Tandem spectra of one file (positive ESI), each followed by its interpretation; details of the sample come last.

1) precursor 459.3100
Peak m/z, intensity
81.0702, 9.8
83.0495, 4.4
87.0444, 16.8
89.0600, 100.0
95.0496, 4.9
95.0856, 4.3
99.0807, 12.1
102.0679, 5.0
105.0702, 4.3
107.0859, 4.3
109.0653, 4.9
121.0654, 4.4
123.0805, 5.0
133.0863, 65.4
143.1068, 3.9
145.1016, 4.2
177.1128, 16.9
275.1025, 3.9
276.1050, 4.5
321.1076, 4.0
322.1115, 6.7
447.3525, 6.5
Fragments with one fitting formula: 133.0863 C6H13O3+, 123.0805 C8H11O+, 99.0807 C6H11O+, 89.0600 C4H9O2+, 87.0444 C4H7O2+, 81.0702 C6H9+. Often a marker: 133.0863 (polyethylene glycol unit), 89.0600 (polyethylene glycol unit); isomers are possible. Eluted at 6.1 min.

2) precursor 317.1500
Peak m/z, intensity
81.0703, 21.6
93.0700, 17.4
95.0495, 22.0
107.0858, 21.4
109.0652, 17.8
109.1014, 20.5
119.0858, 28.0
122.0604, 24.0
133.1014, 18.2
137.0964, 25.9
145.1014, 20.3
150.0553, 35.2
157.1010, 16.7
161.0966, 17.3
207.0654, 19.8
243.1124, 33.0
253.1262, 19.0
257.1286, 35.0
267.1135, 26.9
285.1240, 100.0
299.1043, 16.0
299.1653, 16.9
Neutral losses: CH4O to 285.1240, C2H4O2 to 257.1286. Ranked ion formulas (unconfirmed): C17H21N2O4+ 0.58. The first would be C17H20N2O4 as [M+H]+. Assuming C17H21N2O4+: assigned ions: 285.1240 C16H17N2O3+, 267.1135 C16H15N2O2+, 257.1286 C15H17N2O2+, 243.1124 C14H15N2O2+, 207.0654 C11H11O4+, 161.0966 C11H13O+, 157.1010 C12H13+, 150.0553 C8H8NO2+, 145.1014 C11H13+, 137.0964 C9H13O+, 133.1014 C10H13+, 122.0604 C7H8NO+, 119.0858 C9H11+, 109.1014 C8H13+, 109.0652 C7H9O+, 107.0858 C8H11+, 95.0495 C6H7O+, 93.0700 C7H9+, 81.0703 C6H9+. Eluted at 6.3 min.

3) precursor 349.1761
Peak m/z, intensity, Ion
107.0856, 2.5, 
109.0650, 2.4, 
119.0859, 2.8, 
122.0603, 38.9, C7H8NO+
136.0760, 4.5, C8H10NO+
145.1015, 2.6, 
150.0553, 100.0, C8H8NO2+
150.0900, 2.4, 
163.1121, 5.9, C11H15O+
164.0708, 3.4, 
182.0816, 24.2, C9H12NO3+
233.1532, 2.4, 
243.1385, 2.6, 
257.0947, 3.5, 
271.1064, 3.0, 
285.1231, 3.5, 
299.1015, 3.9, 
303.1592, 2.8, 
317.1115, 5.8, 
317.1481, 3.0, 
331.1553, 2.7, 
331.1916, 2.6, 
Best ion formula, uncertain: C18H25N2O5+. This scan alone may not settle the call. Eluted at 6.2 min.

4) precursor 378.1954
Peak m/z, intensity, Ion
79.0546, 19.9, C6H7+
81.0702, 41.3, C6H9+
91.0544, 8.8, C7H7+
93.0701, 18.1, C7H9+
95.0857, 48.1, C7H11+
105.0701, 8.3, C8H9+
107.0858, 23.2, C8H11+
109.1015, 22.1, C8H13+
119.0858, 8.3, C9H11+
121.1015, 24.1, C9H13+
124.1124, 18.7, 
125.0964, 7.7, C8H13O+
133.1015, 10.2, C10H13+
135.1171, 9.2, C10H15+
142.1230, 41.8, 
147.1172, 8.6, C11H15+
203.1800, 7.3, C15H23+
220.2066, 29.2, C15H26N+
238.2171, 45.6, C15H28NO+
262.2170, 35.5, 
280.2275, 76.4, C17H30NO2+ loss of H2O4S
298.2379, 100.0, C17H32NO3+ loss of SO3
Best ion formula, uncertain: C17H32NO6S+. Eluted at 6.1 min.

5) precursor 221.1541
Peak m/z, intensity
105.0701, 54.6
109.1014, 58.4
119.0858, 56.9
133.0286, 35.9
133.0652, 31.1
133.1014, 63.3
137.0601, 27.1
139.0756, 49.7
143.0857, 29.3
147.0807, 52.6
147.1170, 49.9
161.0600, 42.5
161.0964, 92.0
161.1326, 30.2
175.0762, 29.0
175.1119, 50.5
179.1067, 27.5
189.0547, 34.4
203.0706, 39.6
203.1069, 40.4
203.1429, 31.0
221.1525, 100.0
Neutral losses: H2O to 203.1429, C3H6 to 179.1067, C2H6O to 175.1119, C2H4O2 to 161.1326. Ranked ion formulas (unconfirmed): C14H21O2+ 0.86. Assuming C14H21O2+: peaks explained: 203.1429 C14H19O+, 179.1067 C11H15O2+, 175.1119 C12H15O+, 161.1326 C12H17+, 161.0964 C11H13O+, 147.1170 C11H15+, 147.0807 C10H11O+, 143.0857 C11H11+, 139.0756 C8H11O2+, 137.0601 C8H9O2+, 133.1014 C10H13+, 133.0652 C9H9O+, 119.0858 C9H11+, 109.1014 C8H13+, 105.0701 C8H9+. Eluted at 6.4 min.

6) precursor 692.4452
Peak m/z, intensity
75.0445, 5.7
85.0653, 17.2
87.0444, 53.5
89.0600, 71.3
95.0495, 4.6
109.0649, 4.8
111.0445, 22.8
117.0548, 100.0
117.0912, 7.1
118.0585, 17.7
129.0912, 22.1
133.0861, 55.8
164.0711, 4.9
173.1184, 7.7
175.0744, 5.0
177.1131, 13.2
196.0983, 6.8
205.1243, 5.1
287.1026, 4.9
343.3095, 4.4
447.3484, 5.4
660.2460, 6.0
Fragments with one fitting formula: 133.0861 C6H13O3+, 129.0912 C7H13O2+, 117.0912 C6H13O2+, 117.0548 C5H9O3+, 111.0445 C6H7O2+, 89.0600 C4H9O2+, 87.0444 C4H7O2+, 85.0653 C5H9O+, 75.0445 C3H7O2+. Often a marker: 133.0861 (polyethylene glycol unit), 89.0600 (polyethylene glycol unit); isomers are possible. Eluted at 6.1 min.

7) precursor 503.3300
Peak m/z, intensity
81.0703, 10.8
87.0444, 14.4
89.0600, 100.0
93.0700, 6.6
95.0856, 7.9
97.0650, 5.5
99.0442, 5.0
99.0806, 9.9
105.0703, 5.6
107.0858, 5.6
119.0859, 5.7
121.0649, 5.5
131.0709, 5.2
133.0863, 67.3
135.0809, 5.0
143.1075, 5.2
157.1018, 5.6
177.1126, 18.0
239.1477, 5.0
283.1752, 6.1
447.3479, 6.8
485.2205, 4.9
Fragments with one fitting formula: 157.1018 C12H13+, 135.0809 C9H11O+, 133.0863 C6H13O3+, 131.0709 C6H11O3+, 121.0649 C8H9O+, 119.0859 C9H11+, 107.0858 C8H11+, 105.0703 C8H9+, 99.0806 C6H11O+, 97.0650 C6H9O+, 95.0856 C7H11+, 93.0700 C7H9+, 89.0600 C4H9O2+, 87.0444 C4H7O2+, 81.0703 C6H9+. Often a marker: 133.0863 (polyethylene glycol unit), 89.0600 (polyethylene glycol unit); isomers are possible. Eluted at 6.3 min.

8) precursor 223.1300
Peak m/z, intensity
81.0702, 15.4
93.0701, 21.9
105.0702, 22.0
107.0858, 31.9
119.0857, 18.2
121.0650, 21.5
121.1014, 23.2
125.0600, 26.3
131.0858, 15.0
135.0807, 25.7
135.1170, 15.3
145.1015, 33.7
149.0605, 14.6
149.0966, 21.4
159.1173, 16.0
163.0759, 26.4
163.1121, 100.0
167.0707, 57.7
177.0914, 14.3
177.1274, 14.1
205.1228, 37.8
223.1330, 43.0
Fragments with one fitting formula: 81.0702 C6H9+. Eluted at 6.1 min.

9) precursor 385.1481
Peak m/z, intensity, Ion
87.0444, 1.7, 
89.0599, 4.1, C4H9O2+
93.0700, 0.9, 
109.0260, 0.9, 
109.0650, 1.0, 
117.0548, 42.8, C5H9O3+
117.0913, 1.3, 
127.0368, 2.1, C4H8NaO3+
133.0862, 3.1, C6H13O3+
161.0813, 2.9, C7H13O4+
195.0632, 25.8, C8H12NaO4+
213.0738, 34.4, C8H14NaO5+
281.0998, 31.4, C12H18NaO6+
299.1102, 29.7, C12H20NaO7+ loss of C4H6O2
385.1476, 100.0, precursor
Tentatively CC(O)CC(=O)OC(C)CC(=O)OC(C)CC(=O)OC(C)CC(=O)O (C16H26O9, [M+Na]+). Eluted at 6.2 min.
Chance of each structure for C16H26O9 [M+Na]+: 0.56 CC(O)CC(=O)OC(C)CC(=O)OC(C)CC(=O)OC(C)CC(=O)O; 0.44 something else

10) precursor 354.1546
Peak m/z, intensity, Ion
95.0492, 19.3, C6H7O+
95.0857, 19.4, C7H11+
105.0702, 23.7, C8H9+
119.0856, 21.4, C9H11+
129.0702, 33.8, C10H9+
133.1012, 19.6, C10H13+
164.0703, 30.2, C9H10NO2+
171.1171, 19.8, C13H15+
192.0654, 31.7, C10H10NO3+
231.1030, 19.2, C14H15O3+
259.1334, 22.3, C16H19O3+ loss of CH5NO4
273.1493, 41.3, 
291.1596, 31.7, 
294.1340, 46.9, C15H20NO5+ loss of C2H4O2
301.1436, 37.8, 
304.1204, 18.9, 
318.1751, 19.9, 
319.1543, 100.0, 
322.1295, 77.0, C16H20NO6+ loss of CH4O
336.1908, 27.7, 
337.1652, 79.2, 
354.1552, 31.3, precursor
Composition C17H24NO7+; not identified further. This scan alone may not settle the call. Eluted at 6.2 min.

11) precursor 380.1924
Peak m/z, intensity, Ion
87.0444, 96.7, C4H7O2+
105.0549, 26.4, C4H9O3+
155.0707, 100.0, C8H11O3+
161.0715, 2.8, 
164.0709, 6.2, C9H10NO2+
165.0746, 4.7, 
173.0814, 59.7, C8H13O4+
178.0983, 8.4, 
178.1221, 2.8, 
191.0919, 35.4, C8H15O5+
220.0979, 2.8, 
221.1531, 8.8, C14H21O2+
241.1068, 6.4, 
259.1180, 29.9, C12H19O6+
277.1285, 13.4, C12H21O7+
299.1638, 2.6, 
327.1595, 3.1, 
331.0309, 3.7, 
345.1730, 5.8, 
348.0582, 7.7, 
363.1405, 2.6, 
363.1832, 5.6, 
[M+NH4]+ of C16H26O9, probably CC(O)CC(=O)OC(C)CC(=O)OC(C)CC(=O)OC(C)CC(=O)O. Likely class: Carboxylic acids and derivatives. Eluted at 6.2 min.
Chance of each structure for C16H26O9 [M+NH4]+: 0.70 CC(O)CC(=O)OC(C)CC(=O)OC(C)CC(=O)OC(C)CC(=O)O; 0.30 something else

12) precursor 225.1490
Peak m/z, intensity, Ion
95.0857, 14.3, C7H11+
97.0650, 14.6, C6H9O+
99.0443, 14.5, C5H7O2+
105.0701, 23.2, C8H9+
107.0858, 17.2, C8H11+
109.0650, 70.8, C7H9O+
119.0858, 27.9, C9H11+
121.1013, 16.6, C9H13+
123.0807, 26.3, C8H11O+
133.1014, 13.4, C10H13+ loss of C3H8O3
137.0599, 13.0, C8H9O2+ loss of C5H12O
137.0964, 14.7, C9H13O+ loss of C4H8O2
147.0807, 36.1, C10H11O+ loss of C3H10O2
147.1172, 18.5, C11H15+ loss of C2H6O3
149.0965, 16.8, C10H13O+ loss of C3H8O2
151.0757, 28.2, C9H11O2+ loss of C4H10O
165.0914, 100.0, C10H13O2+ loss of C3H8O
179.1070, 14.9, C11H15O2+ loss of C2H6O
193.0863, 71.9, 
207.1021, 14.3, 
207.1383, 22.1, C13H19O2+ loss of H2O
225.1479, 20.4, precursor
Likely formula C13H20O3 ([M+H]+, ion C13H21O3+). Eluted at 6.4 min.

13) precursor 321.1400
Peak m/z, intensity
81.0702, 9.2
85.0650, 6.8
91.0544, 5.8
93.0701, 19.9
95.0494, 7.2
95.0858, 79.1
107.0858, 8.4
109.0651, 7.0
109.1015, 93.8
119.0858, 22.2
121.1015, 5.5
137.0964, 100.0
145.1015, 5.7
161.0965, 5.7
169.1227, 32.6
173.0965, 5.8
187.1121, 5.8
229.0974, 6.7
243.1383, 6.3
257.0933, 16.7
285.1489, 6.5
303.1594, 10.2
Ranked ion formulas (unconfirmed): C13H26N2O3PS+ 0.85. The first would be C13H25N2O3PS as [M+H]+. Assuming C13H26N2O3PS+: assigned ions: 145.1015 C11H13+, 121.1015 C9H13+, 119.0858 C9H11+, 109.1015 C8H13+, 107.0858 C8H11+, 95.0858 C7H11+, 93.0701 C7H9+, 91.0544 C7H7+, 81.0702 C6H9+. Eluted at 6.3 min.

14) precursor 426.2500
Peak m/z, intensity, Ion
95.0856, 22.3, C7H11+
96.0810, 100.0, C6H10N+
97.0650, 23.5, C6H9O+
99.0444, 64.5, C5H7O2+
109.0653, 23.9, C7H9O+
111.0445, 24.0, C6H7O2+
114.0916, 24.1, C6H12NO+
119.0858, 24.2, C9H11+
120.0811, 26.8, C8H10N+
130.0655, 67.2, C9H8N+
156.0816, 45.3, C11H10N+
174.0912, 27.2, C11H12NO+
191.1200, 28.9, 
208.0970, 23.4, C11H14NO3+
331.1552, 24.7, C19H23O5+ loss of C3H13NO2
345.1709, 39.3, C20H25O5+ loss of C2H11NO2
373.1662, 35.6, 
391.1370, 22.7, 
391.1795, 60.7, 
408.2424, 51.4, 
409.1475, 23.4, 
409.1962, 30.8, 
Best ion formula, uncertain: C22H36NO7+. This scan alone may not settle the call. Eluted at 6.1 min.

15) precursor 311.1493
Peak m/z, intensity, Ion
81.0702, 16.3, C6H9+
93.0703, 14.3, C7H9+
95.0859, 16.3, C7H11+
107.0858, 18.2, C8H11+
109.1016, 23.1, C8H13+
121.1015, 15.0, C9H13+
145.1017, 13.3, C11H13+
173.0966, 21.7, C12H13O+
187.1122, 13.1, C13H15O+
191.1072, 12.9, C12H15O2+
201.0918, 17.8, C13H13O2+
205.1228, 16.5, C13H17O2+
215.1074, 18.1, C14H15O2+ loss of C2H8O4
219.1153, 13.3, 
224.0687, 18.4, C11H12O5+•
233.1179, 35.3, C14H17O3+ loss of C2H6O3
247.1089, 100.0, 
261.1127, 17.2, C15H17O4+ loss of CH6O2
265.1438, 16.6, C15H21O4+ loss of CH2O2
279.1327, 15.0, 
293.1402, 15.6, 
311.1489, 21.3, precursor
Best ion formula, uncertain: C16H23O6+. Eluted at 6.3 min.

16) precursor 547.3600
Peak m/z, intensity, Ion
81.0702, 6.1, C6H9+
85.0651, 7.3, C5H9O+
87.0442, 23.5, C4H7O2+
89.0599, 100.0, 
95.0493, 6.4, C6H7O+
95.0859, 6.9, C7H11+
97.0651, 5.1, C6H9O+
99.0803, 5.3, C6H11O+
107.0856, 6.2, C8H11+
109.0653, 7.1, C7H9O+
121.0650, 7.2, C8H9O+
131.0858, 5.8, C10H11+
133.0863, 53.0, 
135.0809, 5.9, C9H11O+
137.0600, 5.0, C8H9O2+
145.1017, 6.2, C11H13+
147.0808, 7.2, C10H11O+
163.1116, 4.9, C11H15O+
165.0920, 6.0, C10H13O2+
177.1127, 15.9, 
191.1061, 5.2, C12H15O2+
447.3521, 6.9, 
Best ion formula, uncertain: C30H52NaO7+. This spectrum alone may not be enough to confirm it. Eluted at 6.4 min.

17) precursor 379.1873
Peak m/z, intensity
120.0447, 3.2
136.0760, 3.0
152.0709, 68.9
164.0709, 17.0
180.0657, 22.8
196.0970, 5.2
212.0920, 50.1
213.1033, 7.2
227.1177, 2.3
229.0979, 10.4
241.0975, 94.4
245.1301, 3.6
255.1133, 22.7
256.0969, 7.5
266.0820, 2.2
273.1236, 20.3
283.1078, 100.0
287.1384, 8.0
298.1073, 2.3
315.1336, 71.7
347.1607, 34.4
Neutral losses: CH4O to 347.1607. Fragments with one fitting formula: 152.0709 C8H10NO2+. Eluted at 6.4 min.

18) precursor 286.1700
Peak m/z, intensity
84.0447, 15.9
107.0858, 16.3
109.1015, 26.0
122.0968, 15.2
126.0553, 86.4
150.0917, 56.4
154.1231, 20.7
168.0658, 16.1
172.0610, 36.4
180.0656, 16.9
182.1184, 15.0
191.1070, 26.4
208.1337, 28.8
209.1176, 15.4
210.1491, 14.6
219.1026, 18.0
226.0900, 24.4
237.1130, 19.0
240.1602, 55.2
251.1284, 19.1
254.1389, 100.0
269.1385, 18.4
Fragments with one fitting formula: 154.1231 C9H16NO+, 150.0917 C9H12NO+, 122.0968 C8H12N+, 109.1015 C8H13+, 107.0858 C8H11+, 84.0447 C4H6NO+. Often a marker: 84.0447 (glutamate or glutamine fragment); isomers are possible. Eluted at 6.3 min.

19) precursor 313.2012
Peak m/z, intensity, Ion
93.0701, 13.6, C7H9+
105.0702, 12.8, C8H9+
119.0857, 17.6, C9H11+
121.1014, 17.5, C9H13+
123.0806, 13.5, C8H11O+
145.1014, 17.3, C11H13+
147.0806, 28.9, C10H11O+
151.0757, 50.8, C9H11O2+
165.0916, 12.7, C10H13O2+
175.0758, 21.8, 
185.1327, 16.1, C14H17+
189.1277, 18.8, 
193.0863, 65.8, 
203.1437, 13.5, C14H19O+
207.1023, 15.4, 
207.1384, 32.9, C13H19O2+
213.1277, 21.7, C15H17O+
231.1385, 35.2, C15H19O2+ loss of C2H10O3
245.1542, 12.9, C16H21O2+ loss of CH8O3
249.1490, 100.0, C15H21O3+ loss of C2H8O2
263.1648, 14.0, C16H23O3+ loss of CH6O2
281.1748, 20.9, C16H25O4+ loss of CH4O
Likely formula C17H28O5 ([M+H]+, ion C17H29O5+). Eluted at 6.4 min.
Chance of each structure for C17H28O5 [M+H]+: 0.11 Arteether, CCOC1OC2OC3(C)CCC4C(C)CCC(C1C)C24OO3; 0.10 methyl 9-(2-methoxy-3,4-dimethyl-5-oxofuran-2-yl)nonanoate, COC(=O)CCCCCCCCC1(OC)OC(=O)C(C)=C1C; 0.79 something else

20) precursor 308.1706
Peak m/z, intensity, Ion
87.0443, 74.2, C4H7O2+
101.0600, 100.0, C5H9O2+
105.0549, 4.4, C4H9O3+
119.0706, 89.1, C5H11O3+
155.0707, 46.5, C8H11O3+
173.0813, 33.3, C8H13O4+
187.0970, 14.1, C9H15O4+
191.0918, 4.5, C8H15O5+
205.1076, 33.2, C9H17O5+
259.1183, 4.0, C12H19O6+ loss of CH7NO
291.1441, 2.6, 
Tentatively COC(=O)CC(C)OC(=O)CC(C)OC(=O)CC(C)O (C13H22O7, [M+NH4]+). Likely class: Carboxylic acids and derivatives. Eluted at 6.2 min.
Chance of each structure for C13H22O7 [M+NH4]+: 0.51 COC(=O)CC(C)OC(=O)CC(C)OC(=O)CC(C)O; 0.49 something else

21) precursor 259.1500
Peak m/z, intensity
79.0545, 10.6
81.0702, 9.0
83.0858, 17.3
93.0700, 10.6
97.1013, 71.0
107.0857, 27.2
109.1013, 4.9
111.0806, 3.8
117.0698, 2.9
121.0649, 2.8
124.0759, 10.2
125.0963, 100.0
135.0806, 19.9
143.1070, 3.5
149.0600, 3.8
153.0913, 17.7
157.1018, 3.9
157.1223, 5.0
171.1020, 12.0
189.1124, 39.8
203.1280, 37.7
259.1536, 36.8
Fragments with one fitting formula: 107.0857 C8H11+, 97.1013 C7H13+, 93.0700 C7H9+, 83.0858 C6H11+, 81.0702 C6H9+, 79.0545 C6H7+. Eluted at 6.4 min.

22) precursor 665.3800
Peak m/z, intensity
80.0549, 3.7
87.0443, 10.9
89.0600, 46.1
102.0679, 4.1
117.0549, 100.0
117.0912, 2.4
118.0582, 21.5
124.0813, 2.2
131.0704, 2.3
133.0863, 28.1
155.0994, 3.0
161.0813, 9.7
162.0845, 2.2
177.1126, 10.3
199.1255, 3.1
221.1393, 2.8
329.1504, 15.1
Likely formula C28H54O16 ([M+NH4]+, ion C28H58NO16+). The selected precursor is its M+1 isotope peak. Eluted at 6.0 min.

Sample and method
Source given for the study: environmental samples
Acquired on: Q Exactive
Material: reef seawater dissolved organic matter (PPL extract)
Setting: coral reef, Moorea
Extract: solid-phase extraction (PPL)
Data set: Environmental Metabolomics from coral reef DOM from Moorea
